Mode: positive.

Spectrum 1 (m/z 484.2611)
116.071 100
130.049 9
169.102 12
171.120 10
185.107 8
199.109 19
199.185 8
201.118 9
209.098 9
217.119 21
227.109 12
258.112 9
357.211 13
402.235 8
Low-mass fragments fit 169.102 C13H13+, 116.071 C5H10NO2+. RT 184 s.

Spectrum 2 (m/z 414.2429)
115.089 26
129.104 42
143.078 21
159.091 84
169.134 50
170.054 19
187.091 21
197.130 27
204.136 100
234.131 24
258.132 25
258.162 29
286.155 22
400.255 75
Low-mass fragments fit 159.091 C10H11N2+. RT 203 s.

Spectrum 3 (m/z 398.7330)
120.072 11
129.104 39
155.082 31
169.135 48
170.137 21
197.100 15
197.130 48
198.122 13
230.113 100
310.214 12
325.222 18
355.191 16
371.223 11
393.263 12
Not annotated. RT 171 s.

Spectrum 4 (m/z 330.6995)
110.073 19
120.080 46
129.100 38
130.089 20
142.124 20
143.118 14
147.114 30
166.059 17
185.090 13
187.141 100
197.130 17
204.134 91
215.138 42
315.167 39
Low-mass fragments fit 120.080 C8H10N+. RT 187 s.

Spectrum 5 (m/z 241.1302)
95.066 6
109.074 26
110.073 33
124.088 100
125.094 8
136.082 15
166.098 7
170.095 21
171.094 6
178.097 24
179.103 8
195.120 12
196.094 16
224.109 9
Ion formula probably C10H17N4O3+. This scan alone may not settle the call. RT 20 s.
Candidates for C10H16N4O3 [M+H]+, with the chance of each: Homocarnosine, NCCCC(=O)NC(Cc1cnc[nH]1)C(=O)O (0.28) | Balenine, Cn1cnc(CC(NC(=O)CCN)C(=O)O)c1 (0.09) | something else (0.63)
Peak formulas, by exact mass: m/z 178.097 C9H12N3O+ (CH5NO2 lost) | m/z 166.098 C8H12N3O+ (C2H5NO2 lost) | m/z 124.088 C6H10N3+ (C4H7NO3 lost)

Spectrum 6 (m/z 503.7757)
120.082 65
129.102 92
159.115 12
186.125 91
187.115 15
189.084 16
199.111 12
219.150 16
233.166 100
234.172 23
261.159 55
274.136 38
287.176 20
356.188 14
Low-mass fragments fit 120.082 C8H10N+. RT 196 s.

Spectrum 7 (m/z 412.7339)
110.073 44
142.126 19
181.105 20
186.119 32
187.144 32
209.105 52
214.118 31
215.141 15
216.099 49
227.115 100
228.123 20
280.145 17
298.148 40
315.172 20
No confident match or formula. RT 188 s.

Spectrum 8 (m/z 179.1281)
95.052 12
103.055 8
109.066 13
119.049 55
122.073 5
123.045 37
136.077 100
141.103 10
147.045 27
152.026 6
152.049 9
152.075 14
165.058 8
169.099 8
No confident match or formula. RT 23 s.

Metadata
Source given for the study: animalia
Mass spectrometer: maXis
Preparation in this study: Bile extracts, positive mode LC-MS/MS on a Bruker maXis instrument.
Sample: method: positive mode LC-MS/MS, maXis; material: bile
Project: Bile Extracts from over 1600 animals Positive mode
